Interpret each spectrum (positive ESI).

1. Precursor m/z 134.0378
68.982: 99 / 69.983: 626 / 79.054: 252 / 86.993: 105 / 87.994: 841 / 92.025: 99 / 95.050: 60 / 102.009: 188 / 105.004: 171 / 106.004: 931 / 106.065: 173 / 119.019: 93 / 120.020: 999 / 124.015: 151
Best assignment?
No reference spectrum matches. No confident formula. RT = 95 s

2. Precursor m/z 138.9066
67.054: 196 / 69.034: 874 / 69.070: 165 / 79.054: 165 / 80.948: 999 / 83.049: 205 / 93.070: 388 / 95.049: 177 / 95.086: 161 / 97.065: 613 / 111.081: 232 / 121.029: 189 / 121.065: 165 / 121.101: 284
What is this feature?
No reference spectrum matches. No confident formula. RT = 116 s

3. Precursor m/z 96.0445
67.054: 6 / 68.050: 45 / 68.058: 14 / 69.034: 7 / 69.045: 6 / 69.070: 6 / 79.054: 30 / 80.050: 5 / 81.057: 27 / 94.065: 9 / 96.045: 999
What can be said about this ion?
Best ion formula, uncertain: C5H6NO+. May be an in-source fragment. RT = 134 s

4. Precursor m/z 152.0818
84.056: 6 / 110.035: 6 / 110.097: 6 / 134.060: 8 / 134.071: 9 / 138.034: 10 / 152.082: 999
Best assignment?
Ion C7H10N3O+, likely [M+H]+ of C7H9N3O; structure open. RT = 134 s

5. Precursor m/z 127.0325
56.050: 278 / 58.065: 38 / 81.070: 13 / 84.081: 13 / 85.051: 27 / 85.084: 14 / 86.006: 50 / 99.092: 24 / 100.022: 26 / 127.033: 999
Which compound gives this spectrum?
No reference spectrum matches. Candidate ion formulas, none certain: C5H7N2S+ 0.39. RT = 136 s

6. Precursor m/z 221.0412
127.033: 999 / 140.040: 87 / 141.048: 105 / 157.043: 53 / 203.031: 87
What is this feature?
Best ion formula, uncertain: C7H13N2O2S2+. RT = 136 s.
Ranked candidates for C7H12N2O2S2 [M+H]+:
N-(5-propan-2-yl-1,3-thiazol-2-yl)methanesulfonamide, CC(C)c1cnc(NS(C)(=O)=O)s1: 0.16
none of these: 0.84
Assigned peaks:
127.033 C5H7N2S+ loss of C2H6O2S
141.048 C6H9N2S+ loss of CH4O2S
157.043 C6H9N2OS+ loss of CH4OS
203.031 C7H11N2OS2+ loss of H2O

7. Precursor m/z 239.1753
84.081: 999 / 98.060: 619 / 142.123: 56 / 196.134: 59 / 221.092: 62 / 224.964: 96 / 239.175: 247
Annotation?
Best ion formula, uncertain: C13H23N2O2+. RT = 235 s.
Assigned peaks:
84.081 C5H10N+
98.060 C5H8NO+
142.123 C8H16NO+ loss of C5H7NO
196.134 C11H18NO2+ loss of C2H5N
239.175 C13H23N2O2+ precursor

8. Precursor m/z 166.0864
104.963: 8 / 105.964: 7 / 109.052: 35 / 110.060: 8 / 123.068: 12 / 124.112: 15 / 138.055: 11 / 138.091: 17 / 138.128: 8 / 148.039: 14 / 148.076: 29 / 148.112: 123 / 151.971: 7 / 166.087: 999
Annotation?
The ion is C9H12NO2+. RT = 251 s

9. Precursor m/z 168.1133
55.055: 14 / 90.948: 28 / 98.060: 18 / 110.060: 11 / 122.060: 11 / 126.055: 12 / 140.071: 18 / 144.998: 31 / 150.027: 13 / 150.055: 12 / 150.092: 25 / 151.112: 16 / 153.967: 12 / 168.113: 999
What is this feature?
Best ion formula, uncertain: C8H14N3O+. This ion alone may not settle the call. RT = 254 s

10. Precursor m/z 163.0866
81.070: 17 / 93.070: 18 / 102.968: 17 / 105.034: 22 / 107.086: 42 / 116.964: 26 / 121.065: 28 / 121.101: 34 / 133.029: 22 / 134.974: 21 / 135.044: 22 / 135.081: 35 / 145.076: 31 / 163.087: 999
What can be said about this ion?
Ion C9H11N2O+, likely [M+H]+ of C9H10N2O; structure open. RT = 259 s

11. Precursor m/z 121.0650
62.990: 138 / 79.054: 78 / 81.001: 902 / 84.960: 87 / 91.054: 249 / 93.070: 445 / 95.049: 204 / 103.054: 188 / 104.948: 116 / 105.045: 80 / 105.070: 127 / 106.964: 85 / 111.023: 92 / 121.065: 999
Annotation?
The ion is C8H9O+. RT = 302 s

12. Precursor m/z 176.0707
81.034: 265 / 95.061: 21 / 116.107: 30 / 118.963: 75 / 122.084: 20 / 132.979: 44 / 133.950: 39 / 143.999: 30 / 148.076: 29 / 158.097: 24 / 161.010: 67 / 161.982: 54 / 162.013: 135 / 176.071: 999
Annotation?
Ion C10H10NO2+, likely [M+H]+ of C10H9NO2; structure open. RT = 353 s

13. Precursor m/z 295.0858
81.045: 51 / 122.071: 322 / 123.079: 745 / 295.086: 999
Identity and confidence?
Ion C12H15N4O3S+, likely [M+H]+ of C12H14N4O3S; structure open. RT = 357 s.
Ranked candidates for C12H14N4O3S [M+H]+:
Cc1ncc(Cn2c(C)c(CC(=O)O)sc2=O)c(N)n1 (in silico): 0.14
Cc1ncc(C[n+]2csc(C(O)C(=O)[O-])c2C)c(N)n1 (in silico): 0.03
none of these: 0.83
Assigned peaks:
81.045 C4H5N2+
122.071 C6H8N3+
123.079 C6H9N3+•
295.086 C12H15N4O3S+ precursor

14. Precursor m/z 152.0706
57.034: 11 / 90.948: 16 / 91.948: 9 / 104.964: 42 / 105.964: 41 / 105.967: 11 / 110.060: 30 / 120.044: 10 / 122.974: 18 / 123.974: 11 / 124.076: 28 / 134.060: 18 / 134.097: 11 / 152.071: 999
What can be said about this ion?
The ion is C8H10NO2+. RT = 362 s

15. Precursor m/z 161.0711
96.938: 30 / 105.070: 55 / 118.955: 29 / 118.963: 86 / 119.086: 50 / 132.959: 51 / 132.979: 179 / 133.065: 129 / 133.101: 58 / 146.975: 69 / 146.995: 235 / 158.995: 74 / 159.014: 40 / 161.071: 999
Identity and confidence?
Best ion formula, uncertain: C9H9N2O+. The call may need more than this one scan. RT = 459 s

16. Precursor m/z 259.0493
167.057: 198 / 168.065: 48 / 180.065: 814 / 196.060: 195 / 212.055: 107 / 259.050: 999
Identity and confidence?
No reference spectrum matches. Candidate ion formulas, none certain: C8H11N4O4S+ 0.66. Top candidate: [M+H]+ of C8H10N4O4S. Small ions: 167.057 C6H7N4O2+. RT = 462 s

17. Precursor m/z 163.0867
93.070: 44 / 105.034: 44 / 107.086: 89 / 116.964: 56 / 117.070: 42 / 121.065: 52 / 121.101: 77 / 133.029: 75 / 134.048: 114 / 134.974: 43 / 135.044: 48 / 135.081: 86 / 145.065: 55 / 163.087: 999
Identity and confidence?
Best ion formula, uncertain: C9H11N2O+. RT = 499 s

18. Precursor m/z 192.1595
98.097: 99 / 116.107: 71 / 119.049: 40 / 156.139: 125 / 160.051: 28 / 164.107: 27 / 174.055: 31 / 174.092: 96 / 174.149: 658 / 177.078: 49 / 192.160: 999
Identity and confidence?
Best ion formula, uncertain: C9H22NO3+. The call may need more than this one scan. RT = 500 s.
Ranked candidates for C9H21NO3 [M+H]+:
Triisopropanolamine, CC(O)CN(CC(C)O)CC(C)O: 0.38
none of these: 0.62
Assigned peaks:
98.097 C6H12N+ loss of C3H10O3
116.107 C6H14NO+ loss of C3H8O2
156.139 C9H18NO+ loss of 2 H2O
174.149 C9H20NO2+ loss of H2O
192.160 C9H22NO3+ precursor

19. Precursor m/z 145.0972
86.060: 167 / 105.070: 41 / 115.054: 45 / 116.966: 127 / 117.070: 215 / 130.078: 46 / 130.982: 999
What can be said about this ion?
Ion C6H13N2O2+, likely [M+H]+ of C6H12N2O2; structure open. RT = 501 s

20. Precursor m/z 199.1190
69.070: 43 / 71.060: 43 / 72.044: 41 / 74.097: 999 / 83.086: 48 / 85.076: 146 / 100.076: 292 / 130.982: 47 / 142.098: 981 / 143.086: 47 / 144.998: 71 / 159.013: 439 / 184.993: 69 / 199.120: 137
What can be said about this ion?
[M+H]+ of C8H14N4O2; best candidate, uncertain: Mebicar, CN1C(=O)N(C)C2C1N(C)C(=O)N2C. Likely class: Azolidines. RT = 502 s.
Ranked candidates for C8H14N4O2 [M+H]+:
Mebicar, CN1C(=O)N(C)C2C1N(C)C(=O)N2C: 0.66
none of these: 0.34
Assigned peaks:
69.070 C5H9+
71.060 C3H7N2+
72.044 C3H6NO+
74.097 C4H12N+
83.086 C6H11+
85.076 C4H9N2+
100.076 C5H10NO+ loss of C3H5N3O
142.098 C6H12N3O+ loss of C2H3NO
199.120 C8H15N4O2+ precursor

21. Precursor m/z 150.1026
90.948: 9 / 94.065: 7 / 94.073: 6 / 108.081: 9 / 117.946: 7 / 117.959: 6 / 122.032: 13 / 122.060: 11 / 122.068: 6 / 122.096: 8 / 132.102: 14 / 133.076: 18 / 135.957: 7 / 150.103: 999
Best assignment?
Ion C8H12N3+, likely [M+H]+ of C8H11N3; structure open. RT = 503 s

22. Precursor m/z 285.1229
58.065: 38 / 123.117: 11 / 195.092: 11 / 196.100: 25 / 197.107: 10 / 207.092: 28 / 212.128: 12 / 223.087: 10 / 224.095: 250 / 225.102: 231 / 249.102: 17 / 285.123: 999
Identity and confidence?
Ion C16H17N2O3+, likely [M+H]+ of C16H16N2O3; structure open. RT = 514 s.
Ranked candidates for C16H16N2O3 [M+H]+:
5-(9H-pyrido[3,4-b]indol-1-yl)pent-4-ene-1,2,3-triol, OCC(O)C(O)C=Cc1nccc2c1[nH]c1ccccc12: 0.46
none of these: 0.54
Assigned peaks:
58.065 C3H8N+
195.092 C13H11N2+ loss of C3H6O3
196.100 C13H12N2+•
197.107 C13H13N2+ loss of C3H4O3
207.092 C14H11N2+ loss of C2H6O3
223.087 C14H11N2O+ loss of C2H6O2
224.095 C14H12N2O+•
225.102 C14H13N2O+ loss of C2H4O2
249.102 C16H13N2O+ loss of 2 H2O
285.123 C16H17N2O3+ precursor

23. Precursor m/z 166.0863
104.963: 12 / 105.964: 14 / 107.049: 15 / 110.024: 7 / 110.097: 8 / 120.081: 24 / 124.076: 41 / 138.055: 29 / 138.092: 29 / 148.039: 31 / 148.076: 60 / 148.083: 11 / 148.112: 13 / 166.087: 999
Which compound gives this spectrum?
Ion C9H12NO2+, likely [M+H]+ of C9H11NO2; structure open. RT = 517 s.
Ranked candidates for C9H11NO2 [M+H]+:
O=C1CCC2=C(CCCC2=O)N1: 0.14
2-ethenyl-3-oxa-1-azaspiro[4.4]non-1-en-4-one, C=CC1=NC2(CCCC2)C(=O)O1: 0.04
none of these: 0.82
Assigned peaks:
107.049 C7H7O+ loss of C2H5NO
110.024 C5H4NO2+ loss of C4H8
110.097 C7H12N+ loss of C2O2
120.081 C8H10N+ loss of CH2O2
124.076 C7H10NO+ loss of C2H2O
138.055 C7H8NO2+ loss of C2H4
138.092 C8H12NO+ loss of CO
148.076 C9H10NO+ loss of H2O
166.087 C9H12NO2+ precursor

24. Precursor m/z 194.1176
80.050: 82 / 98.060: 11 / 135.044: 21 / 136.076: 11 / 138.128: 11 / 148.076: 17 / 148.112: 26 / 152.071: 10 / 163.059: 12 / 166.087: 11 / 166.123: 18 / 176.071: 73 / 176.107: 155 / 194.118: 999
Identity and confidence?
Ion C11H16NO2+, likely [M+H]+ of C11H15NO2; structure open. RT = 527 s.
Assigned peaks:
80.050 C5H6N+
98.060 C5H8NO+ loss of C6H8O
135.044 C8H7O2+ loss of C3H9N
136.076 C8H10NO+ loss of C3H6O
138.128 C9H16N+ loss of C2O2
148.076 C9H10NO+ loss of C2H6O
148.112 C10H14N+ loss of CH2O2
152.071 C8H10NO2+ loss of C3H6
166.087 C9H12NO2+ loss of C2H4
166.123 C10H16NO+ loss of CO
176.107 C11H14NO+ loss of H2O
194.118 C11H16NO2+ precursor

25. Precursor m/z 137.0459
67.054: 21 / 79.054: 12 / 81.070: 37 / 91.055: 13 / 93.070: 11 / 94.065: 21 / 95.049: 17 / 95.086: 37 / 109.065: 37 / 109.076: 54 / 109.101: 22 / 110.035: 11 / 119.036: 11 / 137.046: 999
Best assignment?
Best ion formula, uncertain: C5H5N4O+. RT = 528 s

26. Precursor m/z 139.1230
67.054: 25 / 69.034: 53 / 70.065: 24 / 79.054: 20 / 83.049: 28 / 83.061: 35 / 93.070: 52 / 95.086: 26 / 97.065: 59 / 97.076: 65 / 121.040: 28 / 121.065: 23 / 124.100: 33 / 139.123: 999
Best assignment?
Ion C8H15N2+, likely [M+H]+ of C8H14N2; structure open. RT = 529 s

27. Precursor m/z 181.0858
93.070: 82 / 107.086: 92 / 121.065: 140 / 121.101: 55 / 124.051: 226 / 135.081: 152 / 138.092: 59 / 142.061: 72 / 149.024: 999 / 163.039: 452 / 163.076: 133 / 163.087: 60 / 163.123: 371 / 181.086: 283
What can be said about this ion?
The ion is C10H13O3+. RT = 551 s

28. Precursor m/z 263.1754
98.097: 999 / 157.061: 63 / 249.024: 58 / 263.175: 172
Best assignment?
Best ion formula, uncertain: C15H23N2O2+. RT = 556 s.
Ranked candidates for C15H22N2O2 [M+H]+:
Cc1cc(O)cc(C)c1NC(=O)C1CCCCN1C: 0.09
Cc1cccc(CO)c1NC(=O)C1CCCCN1C (in silico): 0.07
N-(4-ethoxyphenyl)-2-piperidin-1-ylacetamide, CCOc1ccc(NC(=O)CN2CCCCC2)cc1: 0.05
none of these: 0.79
Assigned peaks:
98.097 C6H12N+
263.175 C15H23N2O2+ precursor

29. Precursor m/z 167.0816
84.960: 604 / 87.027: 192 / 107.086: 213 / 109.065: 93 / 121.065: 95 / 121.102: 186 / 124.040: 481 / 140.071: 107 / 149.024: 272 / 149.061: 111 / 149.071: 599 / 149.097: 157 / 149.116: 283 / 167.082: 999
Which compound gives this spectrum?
Ion C8H11N2O2+, likely [M+H]+ of C8H10N2O2; structure open. RT = 561 s

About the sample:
Instrument: Q Exactive HF
Material: river surface water
Method: LC-HRMS Q Exactive HF, positive mode
Extract: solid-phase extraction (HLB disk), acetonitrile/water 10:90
Setting: river, Luxembourg monitoring
Project: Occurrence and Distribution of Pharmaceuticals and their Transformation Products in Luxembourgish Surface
